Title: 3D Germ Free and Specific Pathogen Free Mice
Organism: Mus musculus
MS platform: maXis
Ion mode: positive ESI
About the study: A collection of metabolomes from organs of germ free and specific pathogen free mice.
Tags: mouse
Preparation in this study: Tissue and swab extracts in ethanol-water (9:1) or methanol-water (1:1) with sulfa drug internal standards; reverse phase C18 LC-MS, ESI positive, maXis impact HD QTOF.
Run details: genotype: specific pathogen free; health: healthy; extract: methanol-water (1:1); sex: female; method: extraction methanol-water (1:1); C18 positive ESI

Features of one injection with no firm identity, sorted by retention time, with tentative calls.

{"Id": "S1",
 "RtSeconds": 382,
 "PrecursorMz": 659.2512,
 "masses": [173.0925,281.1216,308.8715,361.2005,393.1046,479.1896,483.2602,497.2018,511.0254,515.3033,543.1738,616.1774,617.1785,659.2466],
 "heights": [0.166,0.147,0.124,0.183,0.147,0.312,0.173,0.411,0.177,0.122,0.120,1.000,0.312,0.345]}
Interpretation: Neutral losses: C6H10O5 to 497.2018, C6H12O6 to 479.1896.

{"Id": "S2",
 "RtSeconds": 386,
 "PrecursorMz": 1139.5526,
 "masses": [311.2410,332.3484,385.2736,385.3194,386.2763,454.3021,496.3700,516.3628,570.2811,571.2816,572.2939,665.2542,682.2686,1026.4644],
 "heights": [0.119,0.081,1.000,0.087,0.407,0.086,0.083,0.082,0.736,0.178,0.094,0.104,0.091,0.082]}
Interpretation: Probably LPS 22:6, C28H44NO9P, as [2M+H]+. Another ion of the same compound would help confirm this.
Annotated peaks: 385.3194 = C25H41N2O+

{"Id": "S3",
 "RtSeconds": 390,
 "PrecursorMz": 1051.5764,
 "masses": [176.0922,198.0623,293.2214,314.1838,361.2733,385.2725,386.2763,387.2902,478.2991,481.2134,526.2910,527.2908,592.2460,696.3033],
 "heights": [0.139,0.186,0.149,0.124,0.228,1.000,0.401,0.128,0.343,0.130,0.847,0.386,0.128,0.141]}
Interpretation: Tentative composition C54H89N2O14P2+. This scan alone may not settle the call.
Annotated peaks: 361.2733 = C23H37O3+; 293.2214 = C17H29N2O2+; 198.0623 = C8H10N2O4+•; 176.0922 = C7H14NO4+

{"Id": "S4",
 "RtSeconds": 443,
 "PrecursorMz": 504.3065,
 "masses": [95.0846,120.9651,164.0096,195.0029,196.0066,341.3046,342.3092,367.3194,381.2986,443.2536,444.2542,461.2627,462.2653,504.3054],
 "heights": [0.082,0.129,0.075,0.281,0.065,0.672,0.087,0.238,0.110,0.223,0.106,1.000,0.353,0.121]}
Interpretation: Tentatively the lipid LPE 18:0 (C23H48NO7P, [M+Na]+).
Annotated peaks: 504.3054 = precursor; 461.2627 = C21H43NaO7P+ (C2H5N lost); 443.2536 = C21H41NaO6P+ (C2H7NO lost); 381.2986 = C21H42NaO4+; 367.3194 = C21H44NaO3+; 341.3046 = C21H41O3+; 195.0029 = C3H9NaO6P+; 95.0846 = C7H11+

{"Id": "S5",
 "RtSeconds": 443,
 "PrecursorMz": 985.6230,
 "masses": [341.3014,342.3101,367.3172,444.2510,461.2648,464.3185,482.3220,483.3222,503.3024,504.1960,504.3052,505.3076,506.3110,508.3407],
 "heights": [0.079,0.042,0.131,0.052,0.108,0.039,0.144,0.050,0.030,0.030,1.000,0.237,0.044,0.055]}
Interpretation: Tentative composition C46H96N2NaO14P2+.
Annotated peaks: 367.3172 = C21H44NaO3+

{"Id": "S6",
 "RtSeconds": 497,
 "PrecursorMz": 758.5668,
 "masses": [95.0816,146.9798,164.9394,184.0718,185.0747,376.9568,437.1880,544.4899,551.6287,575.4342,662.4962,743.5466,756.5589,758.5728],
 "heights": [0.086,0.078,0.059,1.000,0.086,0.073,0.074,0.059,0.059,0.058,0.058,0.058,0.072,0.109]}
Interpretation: Ion formula C42H81NO8P+; adduct and structure open.

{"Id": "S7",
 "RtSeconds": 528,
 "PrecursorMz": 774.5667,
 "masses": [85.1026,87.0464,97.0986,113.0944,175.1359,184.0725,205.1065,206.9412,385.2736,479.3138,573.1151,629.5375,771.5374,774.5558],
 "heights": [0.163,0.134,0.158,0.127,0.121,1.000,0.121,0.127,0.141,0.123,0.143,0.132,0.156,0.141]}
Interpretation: Tentative composition C42H81NO9P+. This scan alone may not settle the call.
Annotated peaks: 774.5558 = precursor; 479.3138 = C24H48O7P+; 205.1065 = C9H17O5+; 184.0725 = C5H15NO4P+; 175.1359 = C12H17N+•

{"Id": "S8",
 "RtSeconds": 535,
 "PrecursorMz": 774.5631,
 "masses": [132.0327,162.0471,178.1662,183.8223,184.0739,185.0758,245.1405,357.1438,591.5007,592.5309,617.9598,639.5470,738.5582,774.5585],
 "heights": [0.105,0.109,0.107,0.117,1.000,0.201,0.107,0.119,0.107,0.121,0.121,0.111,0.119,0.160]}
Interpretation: Likely formula C42H80NO9P ([M+H]+, ion C42H81NO9P+). Likely class: Glycerophospholipids.
Annotated peaks: 774.5585 = precursor; 639.5470 = C39H76O4P+; 592.5309 = C37H70NO4+; 245.1405 = C15H19NO2+•; 184.0739 = C5H15NO4P+

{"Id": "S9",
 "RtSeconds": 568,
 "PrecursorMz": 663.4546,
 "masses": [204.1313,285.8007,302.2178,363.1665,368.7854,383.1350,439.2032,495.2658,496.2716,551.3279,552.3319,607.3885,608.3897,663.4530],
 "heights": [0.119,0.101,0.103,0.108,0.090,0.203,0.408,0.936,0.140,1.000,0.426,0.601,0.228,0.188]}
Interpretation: [M+H]+ of C42H63O4P; a weak lead is Tris(2,4-di-tert-butylphenyl)phosphate, CC(C)(C)c1ccc(OP(=O)(Oc2ccc(C(C)(C)C)cc2C(C)(C)C)Oc2ccc(C(C)(C)C)cc2C(C)(C)C)c(C(C)(C)C)c1 or something close to it. Likely class: Organic phosphoric acids and derivatives.
Candidates for C42H63O4P [M+H]+, with the chance of each: Tris(2,4-di-tert-butylphenyl)phosphate, CC(C)(C)c1ccc(OP(=O)(Oc2ccc(C(C)(C)C)cc2C(C)(C)C)Oc2ccc(C(C)(C)C)cc2C(C)(C)C)c(C(C)(C)C)c1 (0.21); tris(2,6-ditert-butylphenyl) phosphate, CC(C)(C)c1cccc(C(C)(C)C)c1OP(=O)(Oc1c(C(C)(C)C)cccc1C(C)(C)C)Oc1c(C(C)(C)C)cccc1C(C)(C)C (0.04); not listed (0.75)
Annotated peaks: 663.4530 = precursor; 607.3885 = C38H56O4P+ (C4H8 lost); 551.3279 = C34H48O4P+; 495.2658 = C30H40O4P+; 439.2032 = C26H32O4P+

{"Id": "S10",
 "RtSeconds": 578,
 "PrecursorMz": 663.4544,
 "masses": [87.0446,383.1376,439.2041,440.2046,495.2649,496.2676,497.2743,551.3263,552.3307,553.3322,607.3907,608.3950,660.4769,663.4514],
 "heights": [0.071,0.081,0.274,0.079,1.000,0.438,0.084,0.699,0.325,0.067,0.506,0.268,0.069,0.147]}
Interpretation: Likely Tris(2,4-di-tert-butylphenyl)phosphate, CC(C)(C)c1ccc(OP(=O)(Oc2ccc(C(C)(C)C)cc2C(C)(C)C)Oc2ccc(C(C)(C)C)cc2C(C)(C)C)c(C(C)(C)C)c1 (C42H63O4P, [M+H]+).
Candidates for C42H63O4P [M+H]+, with the chance of each: Tris(2,4-di-tert-butylphenyl)phosphate, CC(C)(C)c1ccc(OP(=O)(Oc2ccc(C(C)(C)C)cc2C(C)(C)C)Oc2ccc(C(C)(C)C)cc2C(C)(C)C)c(C(C)(C)C)c1 (0.81); not listed (0.19)
Annotated peaks: 663.4514 = precursor; 608.3950 = C38H57O4P+•; 607.3907 = C38H56O4P+ (C4H8 lost); 551.3263 = C34H48O4P+; 495.2649 = C30H40O4P+; 439.2041 = C26H32O4P+

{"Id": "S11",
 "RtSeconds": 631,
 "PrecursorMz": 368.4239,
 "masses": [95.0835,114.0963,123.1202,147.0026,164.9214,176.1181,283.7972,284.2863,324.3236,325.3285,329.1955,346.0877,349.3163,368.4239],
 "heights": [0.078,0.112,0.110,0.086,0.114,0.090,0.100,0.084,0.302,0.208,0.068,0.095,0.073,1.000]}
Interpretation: Tentative composition C25H54N+. This scan alone may not settle the call.

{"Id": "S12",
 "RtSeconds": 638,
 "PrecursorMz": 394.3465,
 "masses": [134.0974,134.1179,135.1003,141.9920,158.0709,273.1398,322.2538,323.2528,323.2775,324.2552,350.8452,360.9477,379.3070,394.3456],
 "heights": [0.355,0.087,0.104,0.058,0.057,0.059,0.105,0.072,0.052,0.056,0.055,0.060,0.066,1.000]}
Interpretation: Ion formula C28H44N+; adduct and structure open. This scan alone may not settle the call.

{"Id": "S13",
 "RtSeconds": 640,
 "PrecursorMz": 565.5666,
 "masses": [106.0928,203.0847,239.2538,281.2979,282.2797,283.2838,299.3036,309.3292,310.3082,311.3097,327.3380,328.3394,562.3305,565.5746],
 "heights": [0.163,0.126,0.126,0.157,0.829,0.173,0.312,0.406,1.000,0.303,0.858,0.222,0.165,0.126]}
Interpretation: Likely formula C36H72N2O2 ([M+H]+, ion C36H73N2O2+).

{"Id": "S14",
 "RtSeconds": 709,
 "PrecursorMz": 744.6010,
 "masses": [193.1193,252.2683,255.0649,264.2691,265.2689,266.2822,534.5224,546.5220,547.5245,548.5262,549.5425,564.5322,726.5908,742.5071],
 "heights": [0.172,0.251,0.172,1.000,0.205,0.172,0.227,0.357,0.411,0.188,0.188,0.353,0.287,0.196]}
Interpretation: Tentative composition C42H82NO9+. This scan alone may not settle the call.

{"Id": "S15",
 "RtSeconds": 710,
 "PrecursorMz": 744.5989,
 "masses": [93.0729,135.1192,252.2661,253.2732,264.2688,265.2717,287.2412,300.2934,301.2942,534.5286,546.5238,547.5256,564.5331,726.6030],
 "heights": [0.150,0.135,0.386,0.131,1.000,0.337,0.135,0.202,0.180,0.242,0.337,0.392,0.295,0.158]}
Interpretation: Likely formula C42H81NO9 ([M+H]+, ion C42H82NO9+).

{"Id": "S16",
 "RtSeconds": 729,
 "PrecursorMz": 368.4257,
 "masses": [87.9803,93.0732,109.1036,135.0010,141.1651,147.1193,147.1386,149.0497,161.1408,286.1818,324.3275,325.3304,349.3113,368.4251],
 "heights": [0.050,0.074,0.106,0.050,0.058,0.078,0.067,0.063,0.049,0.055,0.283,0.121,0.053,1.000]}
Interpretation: Tentative composition C25H54N+. This scan alone may not settle the call.

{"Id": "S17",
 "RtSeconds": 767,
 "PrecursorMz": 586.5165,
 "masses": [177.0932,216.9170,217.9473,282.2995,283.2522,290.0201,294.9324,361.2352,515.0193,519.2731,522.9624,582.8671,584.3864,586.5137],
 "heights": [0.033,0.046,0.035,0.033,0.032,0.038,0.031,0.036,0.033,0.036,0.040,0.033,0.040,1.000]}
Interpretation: Tentative composition C36H69NNaO3+. Another ion of the same compound would help confirm this.

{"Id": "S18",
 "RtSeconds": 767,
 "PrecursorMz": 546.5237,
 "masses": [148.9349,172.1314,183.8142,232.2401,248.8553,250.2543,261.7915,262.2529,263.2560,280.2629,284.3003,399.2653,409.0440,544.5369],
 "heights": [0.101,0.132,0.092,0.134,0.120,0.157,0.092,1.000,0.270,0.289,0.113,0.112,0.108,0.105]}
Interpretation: Tentatively the lipid Cer 36:2;O2 (C36H69NO3, [M+H-H2O]+).
Annotated peaks: 280.2629 = C18H34NO+; 262.2529 = C18H32N+; 250.2543 = C17H32N+

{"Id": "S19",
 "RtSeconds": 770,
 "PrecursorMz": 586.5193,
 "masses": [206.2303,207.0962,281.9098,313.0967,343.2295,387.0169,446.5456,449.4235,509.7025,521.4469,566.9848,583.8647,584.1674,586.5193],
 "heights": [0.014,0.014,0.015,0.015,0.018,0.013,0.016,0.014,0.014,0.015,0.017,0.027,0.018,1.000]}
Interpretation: Tentative composition C36H69NNaO3+. Another ion of the same compound would help confirm this.

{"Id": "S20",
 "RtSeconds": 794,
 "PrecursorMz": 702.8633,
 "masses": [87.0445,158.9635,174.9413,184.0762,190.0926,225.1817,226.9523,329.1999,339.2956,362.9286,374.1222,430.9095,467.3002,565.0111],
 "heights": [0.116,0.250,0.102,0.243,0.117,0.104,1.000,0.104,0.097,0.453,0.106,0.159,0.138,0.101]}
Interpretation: Probably not a sample metabolite as such: salt cluster ion, C10H6O16F6Na9+. This scan alone may not settle the call.
